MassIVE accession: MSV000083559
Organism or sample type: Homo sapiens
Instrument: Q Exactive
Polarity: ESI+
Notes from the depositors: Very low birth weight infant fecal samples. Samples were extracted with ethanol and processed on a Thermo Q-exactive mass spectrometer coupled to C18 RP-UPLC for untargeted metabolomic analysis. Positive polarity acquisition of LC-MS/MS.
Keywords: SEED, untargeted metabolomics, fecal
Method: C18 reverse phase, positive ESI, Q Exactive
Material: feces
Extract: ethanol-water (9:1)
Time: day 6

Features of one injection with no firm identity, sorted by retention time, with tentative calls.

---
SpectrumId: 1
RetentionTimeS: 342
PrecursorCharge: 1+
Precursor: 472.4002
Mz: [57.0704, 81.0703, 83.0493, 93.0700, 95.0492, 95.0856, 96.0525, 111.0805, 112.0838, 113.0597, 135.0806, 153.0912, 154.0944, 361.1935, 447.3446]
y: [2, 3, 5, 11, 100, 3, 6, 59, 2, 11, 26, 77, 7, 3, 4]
ion: [null, null, "C5H7O+", "C7H9+", "C6H7O+", null, null, "C7H11O+", null, "C6H9O2+", "C9H11O+", "C9H13O2+", null, null, null]
Result: Ion formula probably C27H54NO5+. This scan alone may not settle the call.

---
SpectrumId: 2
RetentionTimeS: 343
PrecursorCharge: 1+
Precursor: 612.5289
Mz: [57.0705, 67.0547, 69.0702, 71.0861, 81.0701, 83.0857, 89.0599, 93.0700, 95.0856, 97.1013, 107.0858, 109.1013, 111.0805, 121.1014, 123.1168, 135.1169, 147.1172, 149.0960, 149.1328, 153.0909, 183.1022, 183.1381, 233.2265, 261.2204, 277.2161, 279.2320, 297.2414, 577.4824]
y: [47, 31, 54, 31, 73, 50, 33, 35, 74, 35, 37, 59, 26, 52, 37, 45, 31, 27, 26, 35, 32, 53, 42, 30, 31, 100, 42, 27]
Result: By mass alone: 149.1328 C11H17+, 147.1172 C11H15+, 135.1169 C10H15+, 123.1168 C9H15+, 121.1014 C9H13+, 109.1013 C8H13+, 107.0858 C8H11+, 97.1013 C7H13+, 95.0856 C7H11+, 93.0700 C7H9+, 89.0599 C4H9O2+, 83.0857 C6H11+, 81.0701 C6H9+, 71.0861 C5H11+, 69.0702 C5H9+, 67.0547 C5H7+, 57.0705 C4H9+. Formula: undetermined. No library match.

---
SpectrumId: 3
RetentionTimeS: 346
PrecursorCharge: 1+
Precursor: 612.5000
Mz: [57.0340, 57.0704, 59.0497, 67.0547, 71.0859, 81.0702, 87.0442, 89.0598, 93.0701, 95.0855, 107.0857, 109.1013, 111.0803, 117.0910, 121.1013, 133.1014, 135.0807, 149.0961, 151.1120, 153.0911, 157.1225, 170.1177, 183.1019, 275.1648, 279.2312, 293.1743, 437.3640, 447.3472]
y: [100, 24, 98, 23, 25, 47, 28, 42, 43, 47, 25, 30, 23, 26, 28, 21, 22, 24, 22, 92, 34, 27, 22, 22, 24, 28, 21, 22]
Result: By mass alone: 121.1013 C9H13+, 109.1013 C8H13+, 107.0857 C8H11+, 95.0855 C7H11+, 93.0701 C7H9+, 89.0598 C4H9O2+, 87.0442 C4H7O2+, 81.0702 C6H9+, 71.0859 C5H11+, 67.0547 C5H7+, 59.0497 C3H7O+, 57.0704 C4H9+, 57.0340 C3H5O+. Formula: undetermined. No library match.

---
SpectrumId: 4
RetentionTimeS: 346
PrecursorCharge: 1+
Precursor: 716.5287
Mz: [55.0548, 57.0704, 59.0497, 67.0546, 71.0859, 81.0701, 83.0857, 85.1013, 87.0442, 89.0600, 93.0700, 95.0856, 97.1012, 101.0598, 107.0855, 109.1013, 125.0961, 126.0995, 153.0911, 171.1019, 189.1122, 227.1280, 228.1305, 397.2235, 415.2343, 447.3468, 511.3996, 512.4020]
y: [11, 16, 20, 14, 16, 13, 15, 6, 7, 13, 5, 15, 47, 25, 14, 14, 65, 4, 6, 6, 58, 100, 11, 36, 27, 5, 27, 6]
ion: ["C4H7+", "C4H9+", "C3H7O+", "C5H7+", "C5H11+", "C6H9+", "C6H11+", "C6H13+", "C4H7O2+", null, "C7H9+", "C7H11+", "C7H13+", "C5H9O2+", "C8H11+", "C8H13+", "C8H13O+", null, "C9H13O2+", "C9H15O3+", "C9H17O4+", "C12H19O4+", null, null, "C21H35O8+", null, "C30H55O6+", null]
Result: Ion formula probably C39H74NO10+.

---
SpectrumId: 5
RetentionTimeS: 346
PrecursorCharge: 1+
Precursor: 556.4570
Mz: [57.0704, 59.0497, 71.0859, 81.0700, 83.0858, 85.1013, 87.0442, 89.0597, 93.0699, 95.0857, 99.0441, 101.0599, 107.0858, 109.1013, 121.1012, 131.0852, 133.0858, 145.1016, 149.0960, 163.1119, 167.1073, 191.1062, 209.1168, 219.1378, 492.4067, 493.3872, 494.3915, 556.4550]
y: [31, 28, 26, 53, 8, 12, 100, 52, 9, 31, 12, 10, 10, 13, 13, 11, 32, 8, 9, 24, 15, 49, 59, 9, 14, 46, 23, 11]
ion: ["C4H9+", "C3H7O+", "C5H11+", "C6H9+", "C6H11+", "C6H13+", "C4H7O2+", null, "C7H9+", "C7H11+", "C5H7O2+", "C5H9O2+", "C8H11+", "C8H13+", "C9H13+", "C10H11+", null, "C11H13+", "C10H13O+", "C11H15O+", "C10H15O2+", "C12H15O2+", "C12H17O3+", "C14H19O2+", "C30H54NO4+ (C2H8O2 lost)", "C30H53O5+ (C2H9NO lost)", null, "C32H62NO6+ (precursor)"]
Result: Ion formula probably C32H62NO6+.

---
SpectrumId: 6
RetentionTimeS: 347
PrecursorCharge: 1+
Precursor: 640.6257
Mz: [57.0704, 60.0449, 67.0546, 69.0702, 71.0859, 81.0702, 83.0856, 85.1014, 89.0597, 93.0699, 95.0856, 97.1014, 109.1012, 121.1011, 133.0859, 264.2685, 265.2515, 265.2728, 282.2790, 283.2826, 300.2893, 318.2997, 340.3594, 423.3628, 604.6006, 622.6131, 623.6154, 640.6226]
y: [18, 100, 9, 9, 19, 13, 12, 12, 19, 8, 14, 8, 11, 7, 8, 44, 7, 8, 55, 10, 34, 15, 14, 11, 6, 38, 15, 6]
ion: ["C4H9+", "C2H6NO+", "C5H7+", "C5H9+", "C5H11+", "C6H9+", "C6H11+", "C6H13+", null, "C7H9+", "C7H11+", "C7H13+", "C8H13+", "C9H13+", null, "C18H34N+", "C18H33O+", null, "C18H36NO+", null, "C18H38NO2+", "C18H40NO3+", "C22H46NO+", null, "C40H78NO2+ (2 H2O lost)", "C40H80NO3+ (H2O lost)", null, "C40H82NO4+ (precursor)"]
Result: A weak lead: Cer 40:0;O3, C40H81NO4, [M+H]+.

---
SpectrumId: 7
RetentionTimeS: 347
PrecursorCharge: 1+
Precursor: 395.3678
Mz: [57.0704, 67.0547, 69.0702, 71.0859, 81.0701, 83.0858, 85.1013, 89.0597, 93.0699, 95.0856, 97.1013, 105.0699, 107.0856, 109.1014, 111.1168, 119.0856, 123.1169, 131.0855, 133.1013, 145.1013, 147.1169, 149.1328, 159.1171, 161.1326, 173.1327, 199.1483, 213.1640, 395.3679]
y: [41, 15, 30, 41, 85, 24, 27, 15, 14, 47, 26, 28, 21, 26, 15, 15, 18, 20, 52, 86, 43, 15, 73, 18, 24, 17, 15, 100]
ion: ["C4H9+", "C5H7+", "C5H9+", "C5H11+", "C6H9+", "C6H11+", "C6H13+", null, "C7H9+", "C7H11+", "C7H13+", "C8H9+", "C8H11+", "C8H13+", "C8H15+", "C9H11+", "C9H15+", "C10H11+", null, "C11H13+", "C11H15+", "C11H17+", "C12H15+", "C12H17+", "C13H17+", "C15H19+", "C16H21+", "C29H47+ (precursor)"]
Result: Likely formula C29H50O2 ([M+H-2H2O]+, ion C29H47+). Likely class: Steroids and steroid derivatives.

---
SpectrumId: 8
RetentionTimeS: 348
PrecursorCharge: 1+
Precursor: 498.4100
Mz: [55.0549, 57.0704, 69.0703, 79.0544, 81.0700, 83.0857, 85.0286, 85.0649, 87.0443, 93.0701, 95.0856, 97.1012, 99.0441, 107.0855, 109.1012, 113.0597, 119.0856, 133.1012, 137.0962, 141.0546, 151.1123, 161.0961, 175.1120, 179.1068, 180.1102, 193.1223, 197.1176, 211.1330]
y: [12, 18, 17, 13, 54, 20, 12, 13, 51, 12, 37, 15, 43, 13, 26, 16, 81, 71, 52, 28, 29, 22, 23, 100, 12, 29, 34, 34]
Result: By mass alone: 151.1123 C10H15O+, 119.0856 C9H11+, 109.1012 C8H13+, 107.0855 C8H11+, 97.1012 C7H13+, 95.0856 C7H11+, 93.0701 C7H9+, 87.0443 C4H7O2+, 85.0286 C4H5O2+, 83.0857 C6H11+, 81.0700 C6H9+, 79.0544 C6H7+, 69.0703 C5H9+, 57.0704 C4H9+, 55.0549 C4H7+. Formula: undetermined. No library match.

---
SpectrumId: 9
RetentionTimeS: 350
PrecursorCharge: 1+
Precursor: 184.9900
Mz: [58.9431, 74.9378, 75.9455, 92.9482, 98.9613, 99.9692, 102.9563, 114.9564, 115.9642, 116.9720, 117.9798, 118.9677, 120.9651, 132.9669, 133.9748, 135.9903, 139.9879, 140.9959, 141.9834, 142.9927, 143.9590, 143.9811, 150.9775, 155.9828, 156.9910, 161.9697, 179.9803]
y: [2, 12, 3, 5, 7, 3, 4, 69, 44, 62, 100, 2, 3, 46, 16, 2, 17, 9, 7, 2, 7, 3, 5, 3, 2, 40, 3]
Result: Likely inorganic or metal-containing ion.

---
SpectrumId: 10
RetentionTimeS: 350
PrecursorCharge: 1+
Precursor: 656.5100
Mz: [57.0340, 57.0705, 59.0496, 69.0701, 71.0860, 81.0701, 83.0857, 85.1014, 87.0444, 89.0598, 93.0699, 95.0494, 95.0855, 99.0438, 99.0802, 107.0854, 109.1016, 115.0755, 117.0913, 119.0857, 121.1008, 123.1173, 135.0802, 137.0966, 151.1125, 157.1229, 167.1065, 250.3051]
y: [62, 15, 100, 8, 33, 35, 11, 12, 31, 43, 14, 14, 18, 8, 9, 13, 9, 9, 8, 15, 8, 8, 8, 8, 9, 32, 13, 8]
ion: ["C3H5O+", "C4H9+", "C3H7O+", "C5H9+", "C5H11+", "C6H9+", "C6H11+", "C6H13+", "C4H7O2+", null, "C7H9+", "C6H7O+", "C7H11+", "C5H7O2+", "C6H11O+", "C8H11+", "C8H13+", "C6H11O2+", "C6H13O2+", "C9H11+", "C9H13+", "C9H15+", "C9H11O+", "C9H13O+", "C10H15O+", "C9H17O2+", "C10H15O2+", null]
Result: Likely formula C37H66O8 ([M+NH4]+, ion C37H70NO8+). This scan alone may not settle the call.

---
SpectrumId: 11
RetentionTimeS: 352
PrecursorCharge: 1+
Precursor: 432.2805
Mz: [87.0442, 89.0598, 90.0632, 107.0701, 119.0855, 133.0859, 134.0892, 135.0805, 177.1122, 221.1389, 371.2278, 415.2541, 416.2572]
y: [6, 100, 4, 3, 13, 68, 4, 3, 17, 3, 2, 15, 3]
ion: ["C4H7O2+", "C4H9O2+ from *CCOCCO", null, null, "C9H11+", null, null, null, "C8H17O4+ from *CCOCCOCCOCCO", null, null, "C18H39O10+ (NH3 lost)", null]
Result: [M+NH4]+ of C18H38O10, probably Nonaethylene glycol, OCCOCCOCCOCCOCCOCCOCCOCCOCCO. Likely class: Organooxygen compounds.
Ranked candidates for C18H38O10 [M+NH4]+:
Nonaethylene glycol, OCCOCCOCCOCCOCCOCCOCCOCCOCCO: 87%
other: 13%

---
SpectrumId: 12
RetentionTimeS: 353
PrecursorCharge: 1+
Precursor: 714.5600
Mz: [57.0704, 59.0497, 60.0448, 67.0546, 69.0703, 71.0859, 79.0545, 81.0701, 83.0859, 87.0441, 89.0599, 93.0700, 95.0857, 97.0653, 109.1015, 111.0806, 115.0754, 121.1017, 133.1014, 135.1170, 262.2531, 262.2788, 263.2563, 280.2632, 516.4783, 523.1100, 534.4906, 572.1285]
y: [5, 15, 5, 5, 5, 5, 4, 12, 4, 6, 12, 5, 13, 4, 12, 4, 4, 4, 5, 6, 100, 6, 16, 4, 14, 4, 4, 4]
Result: By mass alone: 135.1170 C10H15+, 109.1015 C8H13+, 95.0857 C7H11+, 93.0700 C7H9+, 89.0599 C4H9O2+, 87.0441 C4H7O2+, 81.0701 C6H9+, 71.0859 C5H11+, 60.0448 C2H6NO+, 59.0497 C3H7O+. Formula: undetermined. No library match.

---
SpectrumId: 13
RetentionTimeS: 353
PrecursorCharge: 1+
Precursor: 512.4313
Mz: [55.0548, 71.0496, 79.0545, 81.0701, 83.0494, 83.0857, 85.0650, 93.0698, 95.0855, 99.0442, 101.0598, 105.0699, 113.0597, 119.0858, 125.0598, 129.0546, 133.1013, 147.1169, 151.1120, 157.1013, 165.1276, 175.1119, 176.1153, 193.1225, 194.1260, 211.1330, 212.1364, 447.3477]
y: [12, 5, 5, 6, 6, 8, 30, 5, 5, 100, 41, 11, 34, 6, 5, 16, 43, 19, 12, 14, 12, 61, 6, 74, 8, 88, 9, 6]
ion: ["C4H7+", "C4H7O+", "C6H7+", "C6H9+", "C5H7O+", "C6H11+", "C5H9O+", "C7H9+", "C7H11+", "C5H7O2+", "C5H9O2+", "C8H9+", "C6H9O2+", "C9H11+", "C7H9O2+", "C6H9O3+", null, "C11H15+", "C10H15O+", "C12H13+", "C11H17O+", "C12H15O+", null, "C12H17O2+", null, "C12H19O3+", null, null]
Result: Likely formula C30H54O5 ([M+NH4]+, ion C30H58NO5+).

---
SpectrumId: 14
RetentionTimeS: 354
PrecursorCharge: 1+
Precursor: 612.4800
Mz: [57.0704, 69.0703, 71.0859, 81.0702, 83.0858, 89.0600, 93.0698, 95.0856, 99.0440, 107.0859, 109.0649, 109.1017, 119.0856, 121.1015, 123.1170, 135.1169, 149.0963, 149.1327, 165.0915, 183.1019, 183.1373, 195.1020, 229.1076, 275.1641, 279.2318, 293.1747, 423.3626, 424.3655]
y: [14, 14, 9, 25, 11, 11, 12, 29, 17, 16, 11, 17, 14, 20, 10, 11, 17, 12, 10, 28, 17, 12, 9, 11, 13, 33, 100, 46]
ion: ["C4H9+", "C5H9+", "C5H11+", "C6H9+", "C6H11+", null, "C7H9+", "C7H11+", "C5H7O2+", "C8H11+", "C7H9O+", "C8H13+", "C9H11+", "C9H13+", "C9H15+", "C10H15+", "C10H13O+", "C11H17+", "C10H13O2+", "C10H15O3+", "C11H19O2+", "C11H15O3+", "C11H17O5+", "C17H23O3+", "C18H31O2+", "C17H25O4+", null, null]
Result: Likely formula C35H62O7 ([M+NH4]+, ion C35H66NO7+). This scan alone may not settle the call.

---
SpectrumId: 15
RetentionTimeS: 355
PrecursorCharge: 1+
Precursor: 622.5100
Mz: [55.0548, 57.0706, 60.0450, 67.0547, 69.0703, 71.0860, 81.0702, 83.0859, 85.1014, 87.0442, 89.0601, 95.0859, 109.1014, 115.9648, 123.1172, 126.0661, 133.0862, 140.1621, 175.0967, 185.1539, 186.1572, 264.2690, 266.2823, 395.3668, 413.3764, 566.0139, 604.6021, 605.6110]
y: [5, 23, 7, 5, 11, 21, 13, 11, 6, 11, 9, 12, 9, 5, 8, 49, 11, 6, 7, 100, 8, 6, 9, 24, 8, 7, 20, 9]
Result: By mass alone: 123.1172 C9H15+, 109.1014 C8H13+, 95.0859 C7H11+, 89.0601 C4H9O2+, 87.0442 C4H7O2+, 85.1014 C6H13+, 83.0859 C6H11+, 81.0702 C6H9+, 71.0860 C5H11+, 69.0703 C5H9+, 67.0547 C5H7+, 60.0450 C2H6NO+, 57.0706 C4H9+. Formula: undetermined. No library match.
